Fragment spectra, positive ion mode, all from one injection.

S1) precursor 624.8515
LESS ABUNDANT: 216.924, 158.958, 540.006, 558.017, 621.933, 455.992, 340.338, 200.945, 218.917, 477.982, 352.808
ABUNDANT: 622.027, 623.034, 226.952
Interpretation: Reads as inorganic or metal-containing ion. This scan alone may not settle the call. Estimated probability 0.73. tR 9.5 min.

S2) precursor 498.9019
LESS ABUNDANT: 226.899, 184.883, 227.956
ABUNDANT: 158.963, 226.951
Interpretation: Reads as inorganic or metal-containing ion. Estimated probability 0.80. tR 9.6 min.

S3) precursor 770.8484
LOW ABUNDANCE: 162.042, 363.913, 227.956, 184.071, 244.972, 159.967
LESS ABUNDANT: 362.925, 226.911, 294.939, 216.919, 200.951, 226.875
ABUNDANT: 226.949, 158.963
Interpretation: Likely salt cluster ion: C11H7O18F6Na10+. Estimated probability 0.90. tR 9.6 min.

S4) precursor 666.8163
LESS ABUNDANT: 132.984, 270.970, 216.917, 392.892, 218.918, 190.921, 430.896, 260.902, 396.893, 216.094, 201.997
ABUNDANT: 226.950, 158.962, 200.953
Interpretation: Reads as inorganic or metal-containing ion. Estimated probability 0.80. tR 9.6 min.

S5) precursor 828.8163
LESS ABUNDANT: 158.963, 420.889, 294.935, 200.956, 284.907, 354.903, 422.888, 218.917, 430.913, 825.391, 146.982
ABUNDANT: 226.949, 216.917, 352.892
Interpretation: Likely salt cluster ion: C11H11O22ClNa13+. This scan alone may not settle the call. Estimated probability 0.76. tR 9.7 min.

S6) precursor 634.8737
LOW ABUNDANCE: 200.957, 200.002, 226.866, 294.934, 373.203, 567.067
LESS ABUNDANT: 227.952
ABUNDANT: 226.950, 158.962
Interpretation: Reads as inorganic or metal-containing ion. Estimated probability 0.80. tR 9.7 min.

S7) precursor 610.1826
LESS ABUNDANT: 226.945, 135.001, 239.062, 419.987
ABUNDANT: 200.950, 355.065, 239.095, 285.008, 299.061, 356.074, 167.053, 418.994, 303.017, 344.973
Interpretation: Reads as siloxane background ion. This scan alone may not settle the call. Estimated probability 0.93. tR 9.8 min.

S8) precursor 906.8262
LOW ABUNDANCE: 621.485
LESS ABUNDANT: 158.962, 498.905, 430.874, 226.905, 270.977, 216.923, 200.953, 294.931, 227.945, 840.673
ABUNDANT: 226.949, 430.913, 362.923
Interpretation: Likely salt cluster ion: C13H13O26Na14+. This scan alone may not settle the call. Estimated probability 0.88. tR 9.8 min.

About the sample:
Source given for the study: animalia
Acquired on: maXis
Preparation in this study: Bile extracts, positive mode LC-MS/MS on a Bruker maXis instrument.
Method: positive mode LC-MS/MS, maXis
Material: bile
Dataset: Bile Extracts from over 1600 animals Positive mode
Keywords: Bile Acids, Animals, Bile Salts
